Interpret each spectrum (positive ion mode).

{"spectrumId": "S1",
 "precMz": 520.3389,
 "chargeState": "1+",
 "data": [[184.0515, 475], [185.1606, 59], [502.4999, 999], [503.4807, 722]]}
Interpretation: Ion formula probably C26H51NO7P+. A better scan would help confirm this. Some main peaks are unassigned, so the spectrum may be mixed. RT = 5022 s Collision energy 35.

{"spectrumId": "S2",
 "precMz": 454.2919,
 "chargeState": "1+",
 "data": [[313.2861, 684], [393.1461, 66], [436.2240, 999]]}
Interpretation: Ion formula probably C21H45NO7P+. A better scan would help confirm this. Some main peaks are unassigned, so the spectrum may be mixed. RT = 5023 s Collision energy 35.

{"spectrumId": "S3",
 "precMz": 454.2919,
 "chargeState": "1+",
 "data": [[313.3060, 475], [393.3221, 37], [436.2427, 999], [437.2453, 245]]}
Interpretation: Ion formula probably C21H45NO7P+. Some main peaks are unassigned, so the spectrum may be mixed. RT = 5024 s Collision energy 35.

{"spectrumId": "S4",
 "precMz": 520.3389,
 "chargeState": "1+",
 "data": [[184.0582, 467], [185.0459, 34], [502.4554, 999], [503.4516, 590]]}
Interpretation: Ion formula probably C26H51NO7P+. A better scan would help confirm this. Some main peaks are unassigned, so the spectrum may be mixed. RT = 5024 s Collision energy 35.

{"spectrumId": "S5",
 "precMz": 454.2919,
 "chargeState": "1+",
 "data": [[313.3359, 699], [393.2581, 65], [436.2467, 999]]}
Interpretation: Ion formula probably C21H45NO7P+. A better scan would help confirm this. Some main peaks are unassigned, so the spectrum may be mixed. RT = 5025 s Collision energy 35.

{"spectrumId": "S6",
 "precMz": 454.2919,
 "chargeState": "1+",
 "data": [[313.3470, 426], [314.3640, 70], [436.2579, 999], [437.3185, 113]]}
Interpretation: A weak lead: LPA 18:1, C21H41O7P, [M+NH4]+. Estimated probability 0.54. RT = 5025 s Collision energy 35.

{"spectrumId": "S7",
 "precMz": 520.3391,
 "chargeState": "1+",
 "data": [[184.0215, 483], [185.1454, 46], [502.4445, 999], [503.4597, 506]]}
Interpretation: Ion formula probably C26H51NO7P+. A better scan would help confirm this. Some main peaks are unassigned, so the spectrum may be mixed. RT = 5026 s Collision energy 35.

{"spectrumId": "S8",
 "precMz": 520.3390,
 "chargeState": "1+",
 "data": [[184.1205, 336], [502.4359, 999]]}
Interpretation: Ion formula probably C26H51NO7P+. A better scan would help confirm this. Some main peaks are unassigned, so the spectrum may be mixed. RT = 5026 s Collision energy 35.

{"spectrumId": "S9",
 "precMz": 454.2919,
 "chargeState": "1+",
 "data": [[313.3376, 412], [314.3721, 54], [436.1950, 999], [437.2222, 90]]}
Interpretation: Ion formula probably C21H45NO7P+. A better scan would help confirm this. Some main peaks are unassigned, so the spectrum may be mixed. RT = 5027 s Collision energy 35.

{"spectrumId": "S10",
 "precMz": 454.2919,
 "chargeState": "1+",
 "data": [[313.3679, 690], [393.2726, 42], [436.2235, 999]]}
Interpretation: Ion formula probably C21H45NO7P+. Some main peaks are unassigned, so the spectrum may be mixed. RT = 5028 s Collision energy 35.

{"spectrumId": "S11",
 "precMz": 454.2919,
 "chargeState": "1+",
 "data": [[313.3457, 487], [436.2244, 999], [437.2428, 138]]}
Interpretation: Ion formula probably C21H45NO7P+. A better scan would help confirm this. Some main peaks are unassigned, so the spectrum may be mixed. RT = 5028 s Collision energy 35.

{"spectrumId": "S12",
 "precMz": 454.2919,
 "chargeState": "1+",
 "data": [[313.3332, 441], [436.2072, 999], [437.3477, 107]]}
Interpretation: Ion formula probably C21H45NO7P+. A better scan would help confirm this. Some main peaks are unassigned, so the spectrum may be mixed. RT = 5029 s Collision energy 35.

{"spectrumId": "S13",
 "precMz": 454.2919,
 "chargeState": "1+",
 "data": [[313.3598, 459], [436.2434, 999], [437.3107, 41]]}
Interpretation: Ion formula probably C21H45NO7P+. Some main peaks are unassigned, so the spectrum may be mixed. RT = 5031 s Collision energy 35.

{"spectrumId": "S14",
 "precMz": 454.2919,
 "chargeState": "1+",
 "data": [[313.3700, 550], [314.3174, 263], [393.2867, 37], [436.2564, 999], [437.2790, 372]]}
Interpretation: Ion formula probably C21H45NO7P+. RT = 5032 s Collision energy 35.

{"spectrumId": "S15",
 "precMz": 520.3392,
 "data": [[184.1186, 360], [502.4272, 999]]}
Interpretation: Ion formula probably C26H51NO7P+. A better scan would help confirm this. Some main peaks are unassigned, so the spectrum may be mixed. RT = 5033 s Collision energy 35.

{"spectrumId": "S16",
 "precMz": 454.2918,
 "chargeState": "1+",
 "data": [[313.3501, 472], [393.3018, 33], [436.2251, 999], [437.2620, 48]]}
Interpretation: Ion formula probably C21H45NO7P+. A better scan would help confirm this. Some main peaks are unassigned, so the spectrum may be mixed. RT = 5034 s Collision energy 35.

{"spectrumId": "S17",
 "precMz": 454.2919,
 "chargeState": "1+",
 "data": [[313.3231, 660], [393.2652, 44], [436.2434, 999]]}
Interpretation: Ion formula probably C21H45NO7P+. Some main peaks are unassigned, so the spectrum may be mixed. RT = 5035 s Collision energy 35.

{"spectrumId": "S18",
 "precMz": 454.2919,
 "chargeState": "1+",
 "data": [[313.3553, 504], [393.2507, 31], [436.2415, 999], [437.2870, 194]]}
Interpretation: Ion formula probably C21H45NO7P+. A better scan would help confirm this. Some main peaks are unassigned, so the spectrum may be mixed. RT = 5036 s Collision energy 35.

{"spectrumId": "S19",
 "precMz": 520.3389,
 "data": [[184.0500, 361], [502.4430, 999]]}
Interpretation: Ion formula probably C26H51NO7P+. Some main peaks are unassigned, so the spectrum may be mixed. RT = 5036 s Collision energy 35.

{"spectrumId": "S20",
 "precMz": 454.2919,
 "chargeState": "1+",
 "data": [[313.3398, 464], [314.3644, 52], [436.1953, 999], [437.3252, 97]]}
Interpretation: Ion formula probably C21H45NO7P+. Some main peaks are unassigned, so the spectrum may be mixed. RT = 5037 s Collision energy 35.

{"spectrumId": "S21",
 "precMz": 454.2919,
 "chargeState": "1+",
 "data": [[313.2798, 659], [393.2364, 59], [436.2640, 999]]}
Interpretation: Ion formula probably C21H45NO7P+. Some main peaks are unassigned, so the spectrum may be mixed. RT = 5039 s Collision energy 35.

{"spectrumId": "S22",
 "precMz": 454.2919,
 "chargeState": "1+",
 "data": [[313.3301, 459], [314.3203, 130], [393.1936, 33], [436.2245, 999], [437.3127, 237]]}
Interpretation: Ion formula probably C21H45NO7P+. A better scan would help confirm this. Some main peaks are unassigned, so the spectrum may be mixed. RT = 5039 s Collision energy 35.

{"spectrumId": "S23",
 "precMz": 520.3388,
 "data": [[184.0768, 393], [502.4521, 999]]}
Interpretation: Ion formula probably C26H51NO7P+. Some main peaks are unassigned, so the spectrum may be mixed. RT = 5039 s Collision energy 35.

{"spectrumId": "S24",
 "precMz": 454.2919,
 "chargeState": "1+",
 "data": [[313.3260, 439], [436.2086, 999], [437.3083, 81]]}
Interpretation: Ion formula probably C21H45NO7P+. A better scan would help confirm this. Some main peaks are unassigned, so the spectrum may be mixed. RT = 5041 s Collision energy 35.

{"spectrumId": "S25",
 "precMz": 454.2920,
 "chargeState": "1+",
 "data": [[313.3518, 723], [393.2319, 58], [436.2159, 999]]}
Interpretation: Ion formula probably C21H45NO7P+. A better scan would help confirm this. Some main peaks are unassigned, so the spectrum may be mixed. RT = 5042 s Collision energy 35.

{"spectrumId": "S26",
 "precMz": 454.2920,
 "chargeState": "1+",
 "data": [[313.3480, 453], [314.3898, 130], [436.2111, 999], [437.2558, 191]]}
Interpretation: Ion formula probably C21H45NO7P+. Some main peaks are unassigned, so the spectrum may be mixed. RT = 5042 s Collision energy 35.

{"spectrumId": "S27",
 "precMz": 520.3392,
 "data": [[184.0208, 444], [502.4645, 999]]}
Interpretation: Ion formula probably C26H51NO7P+. A better scan would help confirm this. Some main peaks are unassigned, so the spectrum may be mixed. RT = 5043 s Collision energy 35.

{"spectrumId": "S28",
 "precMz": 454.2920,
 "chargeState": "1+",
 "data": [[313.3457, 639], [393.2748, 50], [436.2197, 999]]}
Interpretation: Ion formula probably C21H45NO7P+. A better scan would help confirm this. Some main peaks are unassigned, so the spectrum may be mixed. RT = 5044 s Collision energy 35.

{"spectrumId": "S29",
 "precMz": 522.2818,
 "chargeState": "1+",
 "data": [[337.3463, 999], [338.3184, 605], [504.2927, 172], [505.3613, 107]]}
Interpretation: Candidate ion formulas, none certain: C24H45NO9P+, score 0.52. Top candidate: [M+H]+ of C24H44NO9P. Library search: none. RT = 5044 s Collision energy 35.

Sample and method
Listed for the study as a whole: Petroselinum crispum, blank sample
Instrument: LTQ-FT (Thermo Fisher Scientific)
Run details: organism: Petroselinum crispum; tissue: root; treatment: cultivation shelf grown; cultivar: Paramount
Title: LC-MS analysis of parsley
Accession: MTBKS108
